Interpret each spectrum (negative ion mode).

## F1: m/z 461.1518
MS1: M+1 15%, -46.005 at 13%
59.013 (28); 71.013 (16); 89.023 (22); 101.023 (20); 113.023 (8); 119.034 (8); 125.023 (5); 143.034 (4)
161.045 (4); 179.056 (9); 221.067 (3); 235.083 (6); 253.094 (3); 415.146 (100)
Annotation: Composition C16H29O15-; not identified further. Elutes at 552 s. Collision energy 30.

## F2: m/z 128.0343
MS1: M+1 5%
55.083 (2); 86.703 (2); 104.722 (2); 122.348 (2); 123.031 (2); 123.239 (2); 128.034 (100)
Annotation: Composition C5H6NO3-; not identified further. A better scan would help confirm this. Elutes at 553 s. Collision energy 30.

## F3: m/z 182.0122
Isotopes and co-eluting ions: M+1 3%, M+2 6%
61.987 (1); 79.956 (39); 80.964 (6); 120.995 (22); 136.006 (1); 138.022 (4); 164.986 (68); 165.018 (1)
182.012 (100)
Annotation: Reads as inorganic or metal-containing ion. Elutes at 553 s. Collision energy 30.

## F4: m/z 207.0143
55.018 (17) C3H3O-; 59.013 (81) C2H3O2-; 71.012 (3); 73.028 (3); 75.007 (31) C2H3O3-; 85.028 (14) C4H5O2-; 87.007 (5) C3H3O3-; 89.023 (5) C3H5O3-
99.008 (5) C4H3O3-; 117.018 (11) C4H5O4-; 129.018 (51) C5H5O4-; 135.029 (100) C4H7O5-; 147.029 (30); 165.040 (6)
Annotation: Ion C6H7O8-, likely [M-H]- of C6H8O8; structure open. The spectrum may be mixed. Elutes at 553 s. Collision energy 30.
Possible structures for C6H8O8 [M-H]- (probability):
- 3,4-dihydroxy-2-oxalooxybutanoic acid, O=C(O)C(=O)OC(C(=O)O)C(O)CO 29%
- something else 71%

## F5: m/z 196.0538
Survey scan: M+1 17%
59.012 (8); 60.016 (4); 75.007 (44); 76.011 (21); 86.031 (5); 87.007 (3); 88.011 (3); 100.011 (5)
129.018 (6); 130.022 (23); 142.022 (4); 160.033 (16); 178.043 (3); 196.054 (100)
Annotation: Composition C6H11O7-; not identified further. What was isolated is the M+1 isotope of that ion. Elutes at 554 s. Collision energy 30.

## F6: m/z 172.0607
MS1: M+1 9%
128.071 (95) C6H10NO2-; 172.061 (100) C7H10NO4- (precursor)
Annotation: Ion C7H10NO4-, likely [M-H]- of C7H11NO4; structure open. A better scan would help confirm this. Elutes at 554 s. Collision energy 30.

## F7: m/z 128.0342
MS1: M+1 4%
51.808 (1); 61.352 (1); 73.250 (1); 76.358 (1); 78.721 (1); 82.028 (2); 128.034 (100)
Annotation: Ion formula probably C5H6NO3-. A better scan would help confirm this. Elutes at 556 s. Collision energy 30.

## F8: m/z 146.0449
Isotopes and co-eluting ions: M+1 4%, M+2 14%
88.568 (11); 93.264 (11); 102.055 (100) C4H8NO2-; 128.034 (13) C5H6NO3-; 143.275 (11); 146.045 (16) C5H8NO4- (precursor)
Annotation: C5H9NO4, seen as [M-H]-; assigned to glutamic acid, NC(CCC(=O)O)C(=O)O. Class: Carboxylic acids and derivatives. Elutes at 558 s. Collision energy 30.
Possible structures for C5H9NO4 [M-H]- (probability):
- glutamic acid, NC(CCC(=O)O)C(=O)O 96%
- something else 4%

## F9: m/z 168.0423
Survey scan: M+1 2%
78.958 (100) O3P-; 168.042 (7) C4H11NO4P- (precursor)
Annotation: Ion C4H11NO4P-, likely [M-H]- of C4H12NO4P; structure open. Class: Organic phosphoric acids and derivatives. A better scan would help confirm this. Elutes at 558 s. Collision energy 30.
Possible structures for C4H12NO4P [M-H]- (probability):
- Demanyl phosphate, CN(C)CCOP(=O)(O)O 37%
- (2-amino-2-methylpropyl) dihydrogen phosphate, CC(C)(N)COP(=O)(O)O 6%
- something else 57%

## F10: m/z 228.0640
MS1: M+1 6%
78.958 (72) O3P- metaphosphate; 96.969 (1); 99.925 (1); 122.984 (6) C2H4O4P-; 168.042 (100) C4H11NO4P- from *[N+](C)(C)CCOP(=O)([O-])O; 228.067 (2)
Annotation: [M+HCOO]- of C5H14NO4P, probably Phosphocholine, C[N+](C)(C)CCOP(=O)([O-])O. Elutes at 560 s. Collision energy 30.
Possible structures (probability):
- Phosphocholine, C[N+](C)(C)CCOP(=O)([O-])O as [M+HCOO]- 88%
- Demanyl phosphate, CN(C)CCOP(=O)(O)O as [M+CH3COO]- 3%
- something else 9%

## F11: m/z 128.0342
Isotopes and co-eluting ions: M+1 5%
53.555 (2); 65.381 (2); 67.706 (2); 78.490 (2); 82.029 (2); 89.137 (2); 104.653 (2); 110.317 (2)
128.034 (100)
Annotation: Composition C5H6NO3-; not identified further. A better scan would help confirm this. Elutes at 560 s. Collision energy 30.

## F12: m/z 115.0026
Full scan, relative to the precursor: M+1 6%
59.297 (2); 71.013 (100) C3H3O2-; 88.288 (2); 115.003 (15) C4H3O4- (precursor)
Annotation: Ion C4H3O4-, likely [M-H]- of C4H4O4; structure open. A better scan would help confirm this. Elutes at 560 s. Collision energy 30.
Possible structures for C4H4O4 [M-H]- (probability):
- Fumaric acid, O=C(O)C=CC(=O)O 31%
- 2-oxooxetane-3-carboxylic acid, O=C(O)C1COC1=O 5%
- 3-hydroxy-4-oxobut-2-enoic acid, O=CC(O)=CC(=O)O 3%
- something else 61%

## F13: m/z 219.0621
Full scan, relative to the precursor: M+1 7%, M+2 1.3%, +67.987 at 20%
71.013 (20) C3H3O2-; 71.024 (7) C2H3N2O-; 73.039 (19) C2H5N2O-; 88.039 (26) C3H6NO2-; 103.050 (64) C3H7N2O2-; 104.034 (65) C3H6NO3-; 115.003 (46) C4H3O4-; 129.018 (3) C5H5O4-
132.029 (3) C4H6NO4-; 145.061 (79) C5H9N2O3-; 175.072 (18) C6H11N2O4-; 201.051 (9) C7H9N2O5-; 213.961 (14); 219.062 (100) C7H11N2O6- (precursor)
Annotation: Tentatively H-ser-asp-oh, NC(CO)C(=O)NC(CC(=O)O)C(=O)O or a related isomer (C7H12N2O6, [M-H]-). Elutes at 561 s. Collision energy 30.
Possible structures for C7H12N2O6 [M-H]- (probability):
- H-ser-asp-oh, NC(CO)C(=O)NC(CC(=O)O)C(=O)O 63%
- something else 37%

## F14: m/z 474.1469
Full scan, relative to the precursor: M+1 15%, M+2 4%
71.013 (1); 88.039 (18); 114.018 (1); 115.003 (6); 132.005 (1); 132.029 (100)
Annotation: Small ions: 115.003 C4H3O4-, 88.039 C3H6NO2-. No confident formula. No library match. Elutes at 561 s. Collision energy 30.

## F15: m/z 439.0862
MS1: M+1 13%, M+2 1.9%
78.958 (23) O3P-; 96.968 (100) H2O4P-
Annotation: Ion formula probably C12H24O15P-. Elutes at 562 s. Collision energy 30.

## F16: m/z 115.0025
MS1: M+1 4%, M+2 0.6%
51.706 (2); 57.781 (3); 63.432 (2); 71.013 (100) C3H3O2-; 72.903 (2); 115.003 (11) C4H3O4- (precursor)
Annotation: Ion C4H3O4-, likely [M-H]- of C4H4O4; structure open. A better scan would help confirm this. Elutes at 564 s. Collision energy 30.
Possible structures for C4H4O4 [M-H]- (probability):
- Fumaric acid, O=C(O)C=CC(=O)O 31%
- 2-oxooxetane-3-carboxylic acid, O=C(O)C1COC1=O 5%
- 3-hydroxy-4-oxobut-2-enoic acid, O=CC(O)=CC(=O)O 3%
- something else 61%

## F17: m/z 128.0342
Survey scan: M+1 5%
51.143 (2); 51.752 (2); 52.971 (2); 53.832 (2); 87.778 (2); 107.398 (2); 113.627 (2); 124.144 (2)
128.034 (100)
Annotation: Ion formula probably C5H6NO3-. A better scan would help confirm this. Elutes at 564 s. Collision energy 30.

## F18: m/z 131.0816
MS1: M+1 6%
82.952 (1); 83.060 (1) C4H7N2-; 88.039 (5) C3H6NO2-; 131.082 (100) C5H11N2O2- (precursor)
Annotation: Ion formula probably C5H11N2O2-. Elutes at 564 s. Collision energy 30.

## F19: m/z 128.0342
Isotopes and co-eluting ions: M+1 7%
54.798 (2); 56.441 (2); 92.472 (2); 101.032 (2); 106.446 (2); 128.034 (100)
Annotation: Ion formula probably C5H6NO3-. A better scan would help confirm this. Elutes at 568 s. Collision energy 30.

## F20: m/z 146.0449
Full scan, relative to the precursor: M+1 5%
102.055 (100) C4H8NO2-; 112.933 (13); 113.123 (13); 128.035 (23) C5H6NO3-; 146.046 (17) C5H8NO4- (precursor)
Annotation: [M-H]- of C5H9NO4; probably glutamic acid, NC(CCC(=O)O)C(=O)O or a near isomer. Elutes at 570 s. Collision energy 30.
Possible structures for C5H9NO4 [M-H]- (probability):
- glutamic acid, NC(CCC(=O)O)C(=O)O 44%
- threo-beta-Methylaspartic acid, CC(C(=O)O)C(N)C(=O)O 5%
- something else 51%

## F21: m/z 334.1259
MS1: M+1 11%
59.013 (4); 96.008 (22) C4H2NO2-; 99.055 (7) C4H7N2O-; 113.035 (100) C4H5N2O2-; 137.035 (3); 153.067 (4); 179.046 (33) C8H7N2O3-; 196.072 (87)
197.057 (3); 202.072 (3); 214.083 (37); 299.088 (3); 316.115 (32); 334.126 (22) C12H20N3O8- (precursor)
Annotation: Tentatively Aspartylglycosamine, CC(=O)NC1C(NC(=O)CC(N)C(=O)O)OC(CO)C(O)C1O (C12H21N3O8, [M-H]-). Elutes at 571 s. Collision energy 30.
Possible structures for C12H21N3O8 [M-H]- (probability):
- Aspartylglycosamine, CC(=O)NC1C(NC(=O)CC(N)C(=O)O)OC(CO)C(O)C1O 54%
- CC(=O)NC1C(O)C(O)C(CO)OC1C(C(N)=O)C(N)C(=O)O 10%
- CC(=O)C1(NC(=O)CC(N)C(=O)O)OC(CO)C(O)C(O)C1N 8%
- something else 28%

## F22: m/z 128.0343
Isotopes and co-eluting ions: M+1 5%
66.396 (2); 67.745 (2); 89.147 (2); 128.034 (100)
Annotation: Ion formula probably C5H6NO3-. A better scan would help confirm this. Elutes at 571 s. Collision energy 30.

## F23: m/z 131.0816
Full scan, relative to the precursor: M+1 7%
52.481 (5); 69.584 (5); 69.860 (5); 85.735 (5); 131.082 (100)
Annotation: Composition C5H11N2O2-; not identified further. A better scan would help confirm this. Elutes at 573 s. Collision energy 30.

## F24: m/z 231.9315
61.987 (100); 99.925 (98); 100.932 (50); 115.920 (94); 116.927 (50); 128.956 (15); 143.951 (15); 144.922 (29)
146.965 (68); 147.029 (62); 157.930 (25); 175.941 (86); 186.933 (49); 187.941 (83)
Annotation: Reads as inorganic or metal-containing ion. Elutes at 574 s. Collision energy 30.

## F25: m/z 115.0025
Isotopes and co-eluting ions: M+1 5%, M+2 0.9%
71.013 (100) C3H3O2-; 73.975 (4); 76.010 (4); 90.018 (4); 115.002 (7) C4H3O4- (precursor)
Annotation: Ion C4H3O4-, likely [M-H]- of C4H4O4; structure open. A better scan would help confirm this. Elutes at 575 s. Collision energy 30.
Possible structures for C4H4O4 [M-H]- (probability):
- Fumaric acid, O=C(O)C=CC(=O)O 27%
- something else 73%

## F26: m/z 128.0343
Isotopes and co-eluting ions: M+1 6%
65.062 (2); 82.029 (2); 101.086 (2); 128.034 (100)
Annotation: Ion formula probably C5H6NO3-. Elutes at 575 s. Collision energy 30.

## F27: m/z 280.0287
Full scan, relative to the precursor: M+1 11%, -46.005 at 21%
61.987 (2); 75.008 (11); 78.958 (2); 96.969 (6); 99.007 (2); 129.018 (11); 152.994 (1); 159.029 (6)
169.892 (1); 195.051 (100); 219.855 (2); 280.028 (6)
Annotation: Formula candidates: C12H10NO5S- (score 0.77, explains 75%). If C12H10NO5S-: peaks explained: 159.029 C6H7O5-, 129.018 C5H5O4-, 75.008 C2H3O3-. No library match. Elutes at 577 s. Collision energy 30.

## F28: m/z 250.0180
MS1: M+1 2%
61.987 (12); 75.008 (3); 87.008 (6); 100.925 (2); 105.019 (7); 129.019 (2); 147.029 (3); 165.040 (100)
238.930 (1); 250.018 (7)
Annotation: Small ions: 105.019 C3H5O4-, 87.008 C3H3O3-. No confident formula. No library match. Elutes at 577 s. Collision energy 30.

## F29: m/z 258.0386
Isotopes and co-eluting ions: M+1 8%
78.958 (38) O3P-; 96.968 (2); 171.006 (100) C3H8O6P-; 258.039 (14) C6H13NO8P- (precursor)
Annotation: Tentatively glycero-3-phosphoserine, NC(COP(=O)(O)OCC(O)CO)C(=O)O (C6H14NO8P, [M-H]-). Elutes at 578 s. Collision energy 30.
Possible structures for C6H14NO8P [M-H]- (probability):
- glycero-3-phosphoserine, NC(COP(=O)(O)OCC(O)CO)C(=O)O 64%
- NC(COP(=O)(O)OC(CO)CO)C(=O)O 5%
- something else 31%

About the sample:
Species: Arabidopsis thaliana
Mass spectrometer: Thermo Q Exactive HF hybrid Orbitrap
Sample: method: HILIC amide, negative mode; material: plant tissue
Title: Arabidopsis Nit1 knockout metabolomics
